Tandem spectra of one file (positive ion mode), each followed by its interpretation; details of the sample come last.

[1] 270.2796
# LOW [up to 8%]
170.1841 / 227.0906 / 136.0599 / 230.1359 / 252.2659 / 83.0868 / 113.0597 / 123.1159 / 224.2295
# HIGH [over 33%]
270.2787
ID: Tentative composition C17H36NO+. Observed at 8.1 min.

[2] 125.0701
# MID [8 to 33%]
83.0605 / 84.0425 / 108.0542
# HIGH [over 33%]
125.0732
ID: The ion is C6H9N2O+. Possibly formed in the source. Observed at 8.0 min.

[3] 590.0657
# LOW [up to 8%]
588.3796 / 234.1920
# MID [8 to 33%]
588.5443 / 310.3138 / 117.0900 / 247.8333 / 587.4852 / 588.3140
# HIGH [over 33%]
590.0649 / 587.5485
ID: Likely inorganic or metal-containing ion. This scan alone may not settle the call. (p = 0.78). Observed at 9.0 min.

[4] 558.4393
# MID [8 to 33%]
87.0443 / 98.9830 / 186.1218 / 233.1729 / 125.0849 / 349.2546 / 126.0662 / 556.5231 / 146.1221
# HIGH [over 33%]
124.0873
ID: Low-mass fragments fit 87.0443 C4H7O2+. Observed at 8.9 min.

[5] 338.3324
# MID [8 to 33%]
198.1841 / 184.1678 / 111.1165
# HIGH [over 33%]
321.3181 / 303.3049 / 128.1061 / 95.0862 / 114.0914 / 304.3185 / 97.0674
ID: Low-mass fragments fit 114.0914 C6H12NO+, 111.1165 C8H15+, 95.0862 C7H11+. Observed at 8.4 min.

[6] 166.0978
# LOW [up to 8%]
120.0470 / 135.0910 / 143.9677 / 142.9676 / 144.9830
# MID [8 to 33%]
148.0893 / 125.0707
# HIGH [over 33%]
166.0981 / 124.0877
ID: Ion C8H12N3O+, likely [M+H]+ of C8H11N3O; structure open. Observed at 9.0 min.

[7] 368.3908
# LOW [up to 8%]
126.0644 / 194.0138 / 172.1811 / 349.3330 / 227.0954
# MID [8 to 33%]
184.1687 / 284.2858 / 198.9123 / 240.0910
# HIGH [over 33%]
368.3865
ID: Tentative composition C24H50NO+. This scan alone may not settle the call. Observed at 8.8 min.

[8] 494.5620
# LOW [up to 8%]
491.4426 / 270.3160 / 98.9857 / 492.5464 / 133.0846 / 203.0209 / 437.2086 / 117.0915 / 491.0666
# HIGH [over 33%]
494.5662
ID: Low-mass fragments fit 117.0915 C6H13O2+. Observed at 8.5 min.

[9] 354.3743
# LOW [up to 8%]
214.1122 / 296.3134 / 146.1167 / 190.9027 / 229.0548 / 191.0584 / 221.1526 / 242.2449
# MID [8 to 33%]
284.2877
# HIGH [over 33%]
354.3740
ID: Tentative composition C23H48NO+. This scan alone may not settle the call. Observed at 8.7 min.

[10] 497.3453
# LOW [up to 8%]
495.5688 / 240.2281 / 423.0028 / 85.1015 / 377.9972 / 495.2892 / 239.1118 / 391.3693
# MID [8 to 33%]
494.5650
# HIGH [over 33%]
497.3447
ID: Tentative composition C28H49O7+. This scan alone may not settle the call. Observed at 8.0 min.

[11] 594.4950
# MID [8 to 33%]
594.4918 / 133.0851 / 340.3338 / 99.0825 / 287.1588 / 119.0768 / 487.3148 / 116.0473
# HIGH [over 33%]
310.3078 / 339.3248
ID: Tentative composition C32H68NO8+. This scan alone may not settle the call. Much of the strong signal is not assigned to this ion. Observed at 8.6 min.

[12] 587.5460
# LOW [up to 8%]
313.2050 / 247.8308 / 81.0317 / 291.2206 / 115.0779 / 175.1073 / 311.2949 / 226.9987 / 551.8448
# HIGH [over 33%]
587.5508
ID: Tentative composition C36H72N2NaO2+. This ion alone may not settle the call. Observed at 9.0 min.

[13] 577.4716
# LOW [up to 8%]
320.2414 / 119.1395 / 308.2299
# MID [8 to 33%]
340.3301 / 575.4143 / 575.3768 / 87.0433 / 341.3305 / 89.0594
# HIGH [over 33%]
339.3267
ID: Low-mass fragments fit 89.0594 C4H9O2+, 87.0433 C4H7O2+. Observed at 8.6 min.

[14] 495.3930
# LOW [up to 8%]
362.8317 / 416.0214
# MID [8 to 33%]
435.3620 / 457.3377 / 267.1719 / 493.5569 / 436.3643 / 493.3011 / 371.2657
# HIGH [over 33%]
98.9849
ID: No confident match or formula. Observed at 8.9 min.

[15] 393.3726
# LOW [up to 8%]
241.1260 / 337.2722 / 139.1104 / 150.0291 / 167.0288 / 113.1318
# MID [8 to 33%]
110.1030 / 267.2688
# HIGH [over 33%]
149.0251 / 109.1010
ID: Tentative composition C26H49O2+. This scan alone may not settle the call. Observed at 8.3 min.

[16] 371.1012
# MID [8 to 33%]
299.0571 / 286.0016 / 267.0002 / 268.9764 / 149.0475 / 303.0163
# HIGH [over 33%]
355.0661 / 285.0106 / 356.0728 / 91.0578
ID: Likely siloxane background ion. (p = 0.95). Observed at 8.1 min.

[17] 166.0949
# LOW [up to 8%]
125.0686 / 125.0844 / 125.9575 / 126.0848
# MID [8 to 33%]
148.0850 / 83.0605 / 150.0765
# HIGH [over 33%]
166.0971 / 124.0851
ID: Precursor loses H2O to 148.0850, C2H2O to 124.0851. Low-mass fragments fit 83.0605 C4H7N2+. Tentative formulas, best first: C6H13N3NaO+ (73% of fragment height). Observed at 8.1 min.

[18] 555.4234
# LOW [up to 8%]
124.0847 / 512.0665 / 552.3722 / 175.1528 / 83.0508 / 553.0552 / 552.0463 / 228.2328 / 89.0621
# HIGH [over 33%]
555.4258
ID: Tentative composition C30H60NaO7+. This scan alone may not settle the call. Observed at 8.6 min.

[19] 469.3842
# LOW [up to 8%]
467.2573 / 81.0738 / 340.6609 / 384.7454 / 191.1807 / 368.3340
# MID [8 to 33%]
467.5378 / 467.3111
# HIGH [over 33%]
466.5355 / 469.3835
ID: Tentative composition C26H54NaO5+. This ion alone may not settle the call. Much of the strong signal is not assigned to this ion. Observed at 8.5 min.

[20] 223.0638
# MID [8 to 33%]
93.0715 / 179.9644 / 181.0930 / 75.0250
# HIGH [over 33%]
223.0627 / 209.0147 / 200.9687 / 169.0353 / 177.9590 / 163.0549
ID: Tentative composition C9H19S3+. Much of the strong signal is not assigned to this ion. Observed at 8.1 min.

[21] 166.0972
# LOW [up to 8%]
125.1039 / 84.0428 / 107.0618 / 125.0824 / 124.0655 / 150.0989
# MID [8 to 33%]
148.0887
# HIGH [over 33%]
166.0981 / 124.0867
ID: Ion C8H12N3O+, likely [M+H]+ of C8H11N3O; structure open. This scan alone may not settle the call. (p = 0.92). Observed at 8.5 min.
Peak formulas, by exact mass: 124.0867 C6H10N3+ | 166.0981 C8H12N3O+ precursor

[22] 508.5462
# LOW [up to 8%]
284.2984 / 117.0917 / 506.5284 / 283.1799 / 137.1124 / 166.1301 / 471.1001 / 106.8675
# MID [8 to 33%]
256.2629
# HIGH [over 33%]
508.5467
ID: Tentative composition C34H70NO+. This scan alone may not settle the call. Observed at 8.5 min.

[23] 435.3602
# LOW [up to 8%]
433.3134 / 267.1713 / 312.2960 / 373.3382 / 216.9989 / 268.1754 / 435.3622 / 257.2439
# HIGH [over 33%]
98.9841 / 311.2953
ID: Tentatively Tris(2-ethylhexyl)phosphate, CCCCC(CC)COP(=O)(OCC(CC)CCCC)OCC(CC)CCCC (C24H51O4P, [M+H]+). Likely class: Organic phosphoric acids and derivatives. This scan alone may not settle the call. (p = 0.53). Observed at 8.2 min.
Peak formulas, by exact mass: 98.9841 H4O4P+ | 267.1713 C12H28O4P+ | 435.3622 C24H52O4P+ precursor
Structure candidates for C24H51O4P [M+H]+, most likely first: 0.53 Tris(2-ethylhexyl)phosphate, CCCCC(CC)COP(=O)(OCC(CC)CCCC)OCC(CC)CCCC | 0.06 trioctyl phosphate, CCCCCCCCOP(=O)(OCCCCCCCC)OCCCCCCCC | 0.41 not listed

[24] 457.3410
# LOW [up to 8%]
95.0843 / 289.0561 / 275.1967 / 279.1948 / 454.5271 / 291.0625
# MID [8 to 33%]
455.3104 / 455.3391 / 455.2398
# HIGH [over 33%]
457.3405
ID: Tentative composition C28H45N2O3+. This scan alone may not settle the call. Observed at 8.8 min.

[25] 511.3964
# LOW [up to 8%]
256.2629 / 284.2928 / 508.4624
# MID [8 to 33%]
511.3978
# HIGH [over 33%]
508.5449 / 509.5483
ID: Tentative composition C28H56NaO6+. This scan alone may not settle the call. Much of the strong signal is not assigned to this ion. Observed at 8.7 min.

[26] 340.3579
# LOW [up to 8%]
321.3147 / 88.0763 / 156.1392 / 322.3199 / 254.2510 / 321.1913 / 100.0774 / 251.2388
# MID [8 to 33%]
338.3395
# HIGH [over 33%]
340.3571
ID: Tentative composition C22H46NO+. Observed at 8.6 min.

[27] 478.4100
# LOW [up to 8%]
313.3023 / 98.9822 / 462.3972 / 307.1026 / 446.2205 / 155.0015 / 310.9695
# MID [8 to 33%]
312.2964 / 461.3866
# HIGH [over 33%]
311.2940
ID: The ion is C26H56NO6+. Much of the strong signal is not assigned to this ion. Observed at 8.1 min.

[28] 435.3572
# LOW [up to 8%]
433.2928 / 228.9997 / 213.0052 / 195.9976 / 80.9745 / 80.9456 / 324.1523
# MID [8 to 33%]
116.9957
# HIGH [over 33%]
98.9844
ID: Tentatively Tris(2-ethylhexyl)phosphate, CCCCC(CC)COP(=O)(OCC(CC)CCCC)OCC(CC)CCCC (C24H51O4P, [M+H]+). This scan alone may not settle the call. (p = 0.50). Observed at 8.8 min.
Peak formulas, by exact mass: 98.9844 H4O4P+
Structure candidates for C24H51O4P [M+H]+, most likely first: 0.50 Tris(2-ethylhexyl)phosphate, CCCCC(CC)COP(=O)(OCC(CC)CCCC)OCC(CC)CCCC | 0.06 dodecyl dihexyl phosphate, CCCCCCCCCCCCOP(=O)(OCCCCCC)OCCCCCC | 0.04 trioctyl phosphate, CCCCCCCCOP(=O)(OCCCCCCCC)OCCCCCCCC | 0.40 not listed

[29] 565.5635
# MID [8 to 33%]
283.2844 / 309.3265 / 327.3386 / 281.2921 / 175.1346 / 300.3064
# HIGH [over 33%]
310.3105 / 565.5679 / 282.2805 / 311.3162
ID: [M+H]+ of C36H72N2O2; a weak lead is N-[2-(hexadecanoylamino)ethyl]octadecanamide, CCCCCCCCCCCCCCCCCC(=O)NCCNC(=O)CCCCCCCCCCCCCCC or something close to it. This scan alone may not settle the call. (p = 0.67). Observed at 8.9 min.
Peak formulas, by exact mass: 175.1346 C12H17N+• | 309.3265 C20H41N2+ | 310.3105 C20H40NO+ | 565.5679 C36H73N2O2+ precursor
Structure candidates for C36H72N2O2 [M+H]+, most likely first: 0.67 N-[2-(hexadecanoylamino)ethyl]octadecanamide, CCCCCCCCCCCCCCCCCC(=O)NCCNC(=O)CCCCCCCCCCCCCCC | 0.33 not listed

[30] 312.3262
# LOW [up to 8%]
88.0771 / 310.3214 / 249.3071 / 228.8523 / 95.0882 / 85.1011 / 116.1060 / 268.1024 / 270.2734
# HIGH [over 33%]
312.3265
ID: Ion C20H42NO+, likely [M+H]+ of C20H41NO; structure open. Observed at 8.0 min.

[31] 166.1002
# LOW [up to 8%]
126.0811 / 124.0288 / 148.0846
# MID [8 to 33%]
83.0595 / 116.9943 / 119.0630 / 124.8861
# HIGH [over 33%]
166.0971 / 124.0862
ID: No annotation. Observed at 8.8 min.

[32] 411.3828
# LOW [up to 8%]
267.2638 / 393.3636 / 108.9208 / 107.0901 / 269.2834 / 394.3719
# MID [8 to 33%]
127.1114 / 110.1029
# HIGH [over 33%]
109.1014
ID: The ion is C26H51O3+. This scan alone may not settle the call. (p = 0.91). Observed at 8.4 min.
Peak formulas, by exact mass: 109.1014 C8H13+ | 127.1114 C8H15O+
Structure candidates for C26H50O3 [M+H]+, most likely first: 0.22 4-(oxolan-2-yl)butan-2-yl octadecanoate, CCCCCCCCCCCCCCCCCC(=O)OC(C)CCC1CCCO1 | 0.05 6-(oxiran-2-yl)hexyl octadecanoate, CCCCCCCCCCCCCCCCCC(=O)OCCCCCCC1CO1 | 0.03 octyl (Z,12R)-12-hydroxyoctadec-9-enoate, CCCCCCCCOC(=O)CCCCCCCC=CCC(O)CCCCCC | 0.70 not listed

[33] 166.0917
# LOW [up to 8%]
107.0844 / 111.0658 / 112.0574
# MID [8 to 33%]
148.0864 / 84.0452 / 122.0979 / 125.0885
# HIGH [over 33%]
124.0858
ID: No confident match or formula. Observed at 8.8 min.

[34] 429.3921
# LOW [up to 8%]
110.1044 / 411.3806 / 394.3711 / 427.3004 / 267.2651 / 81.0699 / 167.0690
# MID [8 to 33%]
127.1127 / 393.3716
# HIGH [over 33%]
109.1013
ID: The ion is C26H53O4+. This scan alone may not settle the call. (p = 0.91). Observed at 8.3 min.
Peak formulas, by exact mass: 109.1013 C8H13+ | 393.3716 C26H49O2+ | 411.3806 C26H51O3+

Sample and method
Organism or sample type: Homo sapiens
MS platform: maXis impact HD
Study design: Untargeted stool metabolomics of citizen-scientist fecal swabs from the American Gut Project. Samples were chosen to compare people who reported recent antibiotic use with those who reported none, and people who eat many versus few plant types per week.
Extract: 90% ethanol-water
Method: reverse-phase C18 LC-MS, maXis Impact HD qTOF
Material: stool (fecal swab)
Data set: American Gut Phase 1 - Metabolomics
Tags: human, stool, fecal, metabolome
